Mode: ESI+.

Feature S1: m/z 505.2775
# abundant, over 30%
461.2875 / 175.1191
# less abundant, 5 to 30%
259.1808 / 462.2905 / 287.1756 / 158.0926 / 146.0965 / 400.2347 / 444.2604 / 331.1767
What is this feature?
C24H37N6O6+; most likely C24H36N6O6 as [M+H]+. No structure assigned. Retention 162 s.
Peak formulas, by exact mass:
146.0965: C10H12N+
158.0926: C6H12N3O2+
175.1191: C6H15N4O2+
259.1808: C16H23N2O+
287.1756: C17H23N2O2+
331.1767: C17H23N4O3+
400.2347: C21H30N5O3+
444.2604: C23H34N5O4+
461.2875: C23H37N6O4+

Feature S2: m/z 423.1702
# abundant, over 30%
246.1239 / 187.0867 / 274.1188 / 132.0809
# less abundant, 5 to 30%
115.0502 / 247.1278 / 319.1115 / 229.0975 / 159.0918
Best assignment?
Tentatively CSCCC(NC(=O)C(Cc1c[nH]c2ccccc12)NC(=O)C(N)CO)C(=O)O or a related isomer (C19H26N4O5S, [M+H]+). Retention 162 s.
Peak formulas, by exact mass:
115.0502: C4H7N2O2+
132.0809: C9H10N+
159.0918: C10H11N2+
187.0867: C11H11N2O+
246.1239: C13H16N3O2+
274.1188: C14H16N3O3+
319.1115: C16H19N2O3S+
Chance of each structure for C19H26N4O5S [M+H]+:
42% CSCCC(NC(=O)C(Cc1c[nH]c2ccccc12)NC(=O)C(N)CO)C(=O)O
58% something else

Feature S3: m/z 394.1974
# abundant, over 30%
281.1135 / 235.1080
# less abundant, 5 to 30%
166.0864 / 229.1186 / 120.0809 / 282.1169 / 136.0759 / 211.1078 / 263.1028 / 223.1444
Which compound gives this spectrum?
Tentatively Leu-Asp-Phe, CC(C)CC(N)C(=O)NC(CC(=O)O)C(=O)NC(Cc1ccccc1)C(=O)O or a related isomer (C19H27N3O6, [M+H]+). Retention 163 s.
Peak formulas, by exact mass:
120.0809: C8H10N+
136.0759: C8H10NO+
166.0864: C9H12NO2+
211.1078: C10H15N2O3+
223.1444: C12H19N2O2+
229.1186: C10H17N2O4+
235.1080: C12H15N2O3+
263.1028: C13H15N2O4+
281.1135: C13H17N2O5+

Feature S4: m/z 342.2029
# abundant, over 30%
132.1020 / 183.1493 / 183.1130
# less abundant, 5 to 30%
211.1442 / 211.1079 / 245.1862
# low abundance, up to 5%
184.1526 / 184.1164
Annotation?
C16H28N3O5+; most likely C16H27N3O5 as [M+H]+. No structure assigned. Retention 167 s.
Peak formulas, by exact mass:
132.1020: C6H14NO2+
183.1130: C9H15N2O2+
183.1493: C10H19N2O+
211.1079: C10H15N2O3+
211.1442: C11H19N2O2+
245.1862: C12H25N2O3+

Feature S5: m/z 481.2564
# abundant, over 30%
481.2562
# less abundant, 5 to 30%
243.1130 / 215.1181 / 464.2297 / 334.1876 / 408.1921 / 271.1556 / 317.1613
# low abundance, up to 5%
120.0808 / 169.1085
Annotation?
Ion formula probably C25H33N6O4+. Retention 168 s.
Peak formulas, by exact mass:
120.0808: C8H10N+
169.1085: C7H13N4O+
215.1181: C13H15N2O+
243.1130: C14H15N2O2+
271.1556: C15H19N4O+
317.1613: C16H21N4O3+
334.1876: C16H24N5O3+
408.1921: C23H26N3O4+
464.2297: C25H30N5O4+
481.2562: precursor

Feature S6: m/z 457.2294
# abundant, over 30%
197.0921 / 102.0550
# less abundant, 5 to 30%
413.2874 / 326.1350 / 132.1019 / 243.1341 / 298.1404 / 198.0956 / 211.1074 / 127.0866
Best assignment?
C20H33N4O8+; most likely C20H32N4O8 as [M+H]+. No structure assigned. Retention 168 s.
Peak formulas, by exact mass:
102.0550: C4H8NO2+
127.0866: C6H11N2O+
132.1019: C6H14NO2+
197.0921: C9H13N2O3+
211.1074: C10H15N2O3+
243.1341: C11H19N2O4+
298.1404: C13H20N3O5+
326.1350: C14H20N3O6+

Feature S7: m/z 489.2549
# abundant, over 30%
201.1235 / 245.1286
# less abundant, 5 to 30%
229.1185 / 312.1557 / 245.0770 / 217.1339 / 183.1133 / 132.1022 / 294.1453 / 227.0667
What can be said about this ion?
Composition C21H37N4O9+; not identified further. This scan alone may not settle the call. Retention 168 s.
Peak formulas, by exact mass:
132.1022: C6H14NO2+
183.1133: C9H15N2O2+
201.1235: C9H17N2O3+
217.1339: C13H17N2O+
227.0667: C9H11N2O5+
229.1185: C10H17N2O4+
245.0770: C9H13N2O6+
245.1286: C14H17N2O2+
294.1453: C14H20N3O4+
312.1557: C14H22N3O5+

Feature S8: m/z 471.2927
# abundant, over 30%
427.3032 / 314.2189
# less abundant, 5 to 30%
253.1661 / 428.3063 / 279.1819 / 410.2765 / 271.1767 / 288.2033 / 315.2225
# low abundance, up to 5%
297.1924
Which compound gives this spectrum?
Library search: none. Formula: undetermined. Precursor loses CO2 to 427.3032. Retention 168 s.

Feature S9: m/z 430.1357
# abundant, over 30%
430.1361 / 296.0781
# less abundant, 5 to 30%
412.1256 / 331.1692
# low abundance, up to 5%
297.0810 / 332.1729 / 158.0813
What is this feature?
Tentatively O=c1[nH]c(=O)c2nc(-c3c[nH]c4ccccc34)c(=O)n(CC(O)C(O)C(O)CO)c2[nH]1 (C19H19N5O7, [M+H]+). Class: Pteridines and derivatives. Retention 169 s.
Peak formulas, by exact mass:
158.0813: C7H12NO3+
296.0781: C14H10N5O3+
412.1256: C19H18N5O6+
430.1361: precursor
Chance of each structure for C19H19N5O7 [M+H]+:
57% O=c1[nH]c(=O)c2nc(-c3c[nH]c4ccccc34)c(=O)n(CC(O)C(O)C(O)CO)c2[nH]1
43% something else

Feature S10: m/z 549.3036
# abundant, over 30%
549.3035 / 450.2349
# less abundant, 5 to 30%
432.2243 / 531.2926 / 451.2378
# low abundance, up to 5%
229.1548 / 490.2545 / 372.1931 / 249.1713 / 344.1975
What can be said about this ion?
C26H41N6O7+; most likely C26H40N6O7 as [M+H]+. No structure assigned. This scan alone may not settle the call. Retention 169 s.
Peak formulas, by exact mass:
229.1548: C11H21N2O3+
249.1713: C13H21N4O+
344.1975: C19H26N3O3+
372.1931: C20H26N3O4+
432.2243: C21H30N5O5+
450.2349: C21H32N5O6+
490.2545: C25H36N3O7+
531.2926: C26H39N6O6+
549.3035: precursor

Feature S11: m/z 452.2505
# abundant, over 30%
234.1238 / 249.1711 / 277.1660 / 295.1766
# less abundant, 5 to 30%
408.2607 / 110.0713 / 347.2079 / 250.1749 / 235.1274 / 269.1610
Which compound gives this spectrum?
Ion formula probably C21H34N5O6+. Retention 170 s.
Peak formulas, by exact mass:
110.0713: C5H8N3+
234.1238: C12H16N3O2+
249.1711: C13H21N4O+
269.1610: C12H21N4O3+
277.1660: C14H21N4O2+
295.1766: C14H23N4O3+
347.2079: C18H27N4O3+
408.2607: C20H34N5O4+

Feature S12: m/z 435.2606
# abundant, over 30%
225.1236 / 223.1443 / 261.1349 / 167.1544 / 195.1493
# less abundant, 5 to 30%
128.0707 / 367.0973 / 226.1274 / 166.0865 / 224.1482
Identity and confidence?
C22H35N4O5+; most likely C22H34N4O5 as [M+H]+. No structure assigned. Retention 180 s.
Peak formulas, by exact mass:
128.0707: C6H10NO2+
166.0865: C9H12NO2+
167.1544: C10H19N2+
195.1493: C11H19N2O+
223.1443: C12H19N2O2+
225.1236: C11H17N2O3+
261.1349: C13H17N4O2+

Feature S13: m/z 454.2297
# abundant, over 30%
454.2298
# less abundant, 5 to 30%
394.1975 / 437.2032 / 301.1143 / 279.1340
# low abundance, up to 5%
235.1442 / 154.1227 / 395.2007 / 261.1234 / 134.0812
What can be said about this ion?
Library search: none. Formula: undetermined. Precursor loses NH3 to 437.2032. Small ions: 154.1227 C9H16NO+, 134.0812 C5H12NO3+. Retention 180 s.

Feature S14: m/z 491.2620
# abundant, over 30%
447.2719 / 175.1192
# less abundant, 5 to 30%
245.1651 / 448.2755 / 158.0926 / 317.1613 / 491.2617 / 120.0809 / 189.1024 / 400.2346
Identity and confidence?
C23H35N6O6+; most likely C23H34N6O6 as [M+H]+. No structure assigned. Retention 185 s.
Peak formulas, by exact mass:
120.0809: C8H10N+
158.0926: C6H12N3O2+
175.1192: C6H15N4O2+
189.1024: C11H13N2O+
245.1651: C15H21N2O+
317.1613: C16H21N4O3+
400.2346: C21H30N5O3+
447.2719: C22H35N6O4+
491.2617: precursor

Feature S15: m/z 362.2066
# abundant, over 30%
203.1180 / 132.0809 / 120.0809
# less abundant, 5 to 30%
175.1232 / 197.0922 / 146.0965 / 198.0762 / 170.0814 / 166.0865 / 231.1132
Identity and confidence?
C19H28N3O4+; most likely C19H27N3O4 as [M+H]+. No structure assigned. Retention 190 s.
Peak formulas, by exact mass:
120.0809: C8H10N+
132.0809: C9H10N+
146.0965: C10H12N+
166.0865: C9H12NO2+
170.0814: C8H12NO3+
175.1232: C11H15N2+
197.0922: C9H13N2O3+
198.0762: C9H12NO4+
203.1180: C12H15N2O+
231.1132: C13H15N2O2+

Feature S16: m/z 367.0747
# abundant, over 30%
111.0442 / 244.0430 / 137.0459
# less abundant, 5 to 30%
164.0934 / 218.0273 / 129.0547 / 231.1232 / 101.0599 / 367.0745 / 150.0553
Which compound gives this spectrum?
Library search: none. Formula: undetermined. Small ions: 164.0934 C7H10N5+, 137.0459 C5H5N4O+, 129.0547 C6H9O3+, 111.0442 C6H7O2+, 101.0599 C5H9O2+. Retention 191 s.

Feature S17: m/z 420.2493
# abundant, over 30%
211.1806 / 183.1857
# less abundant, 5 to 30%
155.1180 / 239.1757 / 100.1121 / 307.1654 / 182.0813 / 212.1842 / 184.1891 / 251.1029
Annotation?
Ion formula probably C22H34N3O5+. Retention 194 s.
Peak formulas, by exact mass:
100.1121: C6H14N+
155.1180: C8H15N2O+
182.0813: C9H12NO3+
183.1857: C11H23N2+
211.1806: C12H23N2O+
239.1757: C13H23N2O2+
251.1029: C12H15N2O4+
307.1654: C16H23N2O4+

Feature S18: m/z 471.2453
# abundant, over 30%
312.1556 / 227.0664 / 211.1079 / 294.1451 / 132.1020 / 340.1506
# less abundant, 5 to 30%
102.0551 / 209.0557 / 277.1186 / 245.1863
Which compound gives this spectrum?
Ion formula probably C21H35N4O8+. Retention 196 s.
Peak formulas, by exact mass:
102.0551: C4H8NO2+
132.1020: C6H14NO2+
209.0557: C9H9N2O4+
211.1079: C10H15N2O3+
227.0664: C9H11N2O5+
245.1863: C12H25N2O3+
277.1186: C14H17N2O4+
294.1451: C14H20N3O4+
312.1556: C14H22N3O5+
340.1506: C15H22N3O6+

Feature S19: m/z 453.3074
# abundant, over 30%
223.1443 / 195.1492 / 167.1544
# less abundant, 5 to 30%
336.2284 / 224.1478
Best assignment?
C23H41N4O5+; most likely C23H40N4O5 as [M+H]+. No structure assigned. Retention 198 s.
Peak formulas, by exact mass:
167.1544: C10H19N2+
195.1492: C11H19N2O+
223.1443: C12H19N2O2+
336.2284: C18H30N3O3+

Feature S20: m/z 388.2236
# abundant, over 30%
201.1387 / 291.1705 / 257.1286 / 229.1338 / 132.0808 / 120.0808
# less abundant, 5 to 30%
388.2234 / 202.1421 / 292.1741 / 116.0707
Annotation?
C21H30N3O4+; most likely C21H29N3O4 as [M+H]+. No structure assigned. Class: Carboxylic acids and derivatives. Retention 199 s.
Peak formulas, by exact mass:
116.0707: C5H10NO2+
120.0808: C8H10N+
132.0808: C9H10N+
201.1387: C13H17N2+
229.1338: C14H17N2O+
257.1286: C15H17N2O2+
291.1705: C16H23N2O3+
388.2234: precursor

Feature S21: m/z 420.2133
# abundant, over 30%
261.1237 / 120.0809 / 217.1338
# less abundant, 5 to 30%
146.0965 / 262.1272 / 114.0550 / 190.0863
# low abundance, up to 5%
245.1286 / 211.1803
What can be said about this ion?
C21H30N3O6+; most likely C21H29N3O6 as [M+H]+. No structure assigned. Retention 202 s.
Peak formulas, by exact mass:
114.0550: C5H8NO2+
120.0809: C8H10N+
146.0965: C10H12N+
190.0863: C11H12NO2+
211.1803: C12H23N2O+
217.1338: C13H17N2O+
245.1286: C14H17N2O2+
261.1237: C14H17N2O3+

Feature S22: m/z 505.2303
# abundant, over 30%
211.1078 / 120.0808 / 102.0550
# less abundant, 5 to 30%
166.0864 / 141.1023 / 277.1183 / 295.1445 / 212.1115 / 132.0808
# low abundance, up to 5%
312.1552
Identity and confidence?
Ion formula probably C24H33N4O8+. Retention 206 s.
Peak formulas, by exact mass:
102.0550: C4H8NO2+
120.0808: C8H10N+
132.0808: C9H10N+
141.1023: C7H13N2O+
166.0864: C9H12NO2+
211.1078: C10H15N2O3+
277.1183: C14H17N2O4+
295.1445: C18H19N2O2+
312.1552: C14H22N3O5+

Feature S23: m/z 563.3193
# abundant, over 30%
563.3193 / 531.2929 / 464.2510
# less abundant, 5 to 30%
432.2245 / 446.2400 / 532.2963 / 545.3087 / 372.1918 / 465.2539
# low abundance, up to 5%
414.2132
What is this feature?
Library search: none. Formula: undetermined. Precursor loses H2O to 545.3087, CH4O to 531.2929. Retention 210 s.

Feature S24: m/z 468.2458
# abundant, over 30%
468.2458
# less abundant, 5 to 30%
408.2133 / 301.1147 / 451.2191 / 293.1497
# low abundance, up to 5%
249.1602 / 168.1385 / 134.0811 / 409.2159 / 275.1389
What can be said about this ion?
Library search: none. Formula: undetermined. Precursor loses NH3 to 451.2191. Small ions: 168.1385 C10H18NO+, 134.0811 C5H12NO3+. Retention 220 s.

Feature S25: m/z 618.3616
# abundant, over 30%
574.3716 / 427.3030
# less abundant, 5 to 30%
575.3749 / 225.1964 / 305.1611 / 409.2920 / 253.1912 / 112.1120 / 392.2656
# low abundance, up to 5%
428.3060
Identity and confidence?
C30H48N7O7+; most likely C30H47N7O7 as [M+H]+. No structure assigned. Retention 228 s.
Peak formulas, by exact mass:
112.1120: C7H14N+
225.1964: C13H25N2O+
253.1912: C14H25N2O2+
305.1611: C15H21N4O3+
427.3030: C20H39N6O4+
574.3716: C29H48N7O5+

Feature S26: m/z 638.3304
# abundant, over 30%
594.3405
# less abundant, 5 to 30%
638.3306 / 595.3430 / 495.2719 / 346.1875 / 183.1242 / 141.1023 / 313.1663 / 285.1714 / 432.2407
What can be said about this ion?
Ion formula probably C32H44N7O7+. Retention 234 s.
Peak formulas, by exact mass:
141.1023: C7H13N2O+
183.1242: C8H15N4O+
285.1714: C16H21N4O+
313.1663: C17H21N4O2+
432.2407: C25H30N5O2+
495.2719: C26H35N6O4+
594.3405: C31H44N7O5+
638.3306: precursor

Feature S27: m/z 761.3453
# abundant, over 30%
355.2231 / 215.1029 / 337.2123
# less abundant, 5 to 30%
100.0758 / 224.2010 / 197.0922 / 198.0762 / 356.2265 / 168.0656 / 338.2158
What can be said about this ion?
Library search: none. Formula: undetermined. Small ions: 168.0656 C8H10NO3+, 100.0758 C5H10NO+. Retention 281 s.

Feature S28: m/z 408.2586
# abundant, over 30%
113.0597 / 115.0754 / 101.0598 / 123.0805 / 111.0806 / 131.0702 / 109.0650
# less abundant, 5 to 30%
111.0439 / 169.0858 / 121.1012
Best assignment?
C19H38NO8+; most likely C19H34O8 as [M+NH4]+. No structure assigned. Retention 284 s.
Peak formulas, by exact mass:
101.0598: C5H9O2+
109.0650: C7H9O+
111.0439: C6H7O2+
111.0806: C7H11O+
113.0597: C6H9O2+
115.0754: C6H11O2+
121.1012: C9H13+
123.0805: C8H11O+
131.0702: C6H11O3+
169.0858: C9H13O3+

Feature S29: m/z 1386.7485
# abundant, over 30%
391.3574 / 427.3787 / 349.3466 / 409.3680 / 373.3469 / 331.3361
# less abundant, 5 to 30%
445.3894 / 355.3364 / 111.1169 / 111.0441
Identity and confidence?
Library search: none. Formula: undetermined. Small ions: 111.1169 C8H15+, 111.0441 C6H7O2+. Retention 295 s.

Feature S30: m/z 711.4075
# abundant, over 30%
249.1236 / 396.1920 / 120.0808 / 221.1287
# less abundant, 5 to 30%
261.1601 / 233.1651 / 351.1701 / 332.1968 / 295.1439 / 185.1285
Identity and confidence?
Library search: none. Formula: undetermined. Small ions: 120.0808 C8H10N+. Commonly read as 120.0808 (phenylalanine immonium), though other structures fit. Retention 320 s.

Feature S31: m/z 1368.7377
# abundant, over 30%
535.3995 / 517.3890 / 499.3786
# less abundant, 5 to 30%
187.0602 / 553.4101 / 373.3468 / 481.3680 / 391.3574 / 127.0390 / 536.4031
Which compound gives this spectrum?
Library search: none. Formula: undetermined. Small ions: 127.0390 C6H7O3+. Retention 324 s.

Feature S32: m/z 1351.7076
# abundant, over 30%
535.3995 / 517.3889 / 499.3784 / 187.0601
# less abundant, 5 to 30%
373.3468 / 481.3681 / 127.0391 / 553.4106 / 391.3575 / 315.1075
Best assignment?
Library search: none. Formula: undetermined. Small ions: 127.0391 C6H7O3+. Retention 328 s.

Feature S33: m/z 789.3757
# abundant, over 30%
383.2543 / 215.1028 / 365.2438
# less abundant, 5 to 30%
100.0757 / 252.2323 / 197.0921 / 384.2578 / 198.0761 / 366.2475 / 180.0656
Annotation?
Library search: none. Formula: undetermined. Small ions: 100.0757 C5H10NO+. Retention 329 s.

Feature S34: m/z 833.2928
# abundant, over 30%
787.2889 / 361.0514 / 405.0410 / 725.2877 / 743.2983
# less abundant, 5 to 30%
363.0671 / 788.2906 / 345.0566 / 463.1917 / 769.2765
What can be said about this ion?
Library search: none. Formula: undetermined. Precursor loses CH2O2 to 787.2889, CH2O2 + H2O to 769.2765. Retention 336 s.

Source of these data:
Organism: Bacillus sp. BK450
Instrument: Q Exactive
Sample metadata: material: culture supernatant; method: C18 reverse phase, positive mode, Q Exactive; medium: R2A; extract: methanol-water (1:1); strain: Bacillus sp. BK450
Data set: Populus trees 153 microbial isolates
Tags: Populus tree, Plant-microbiome
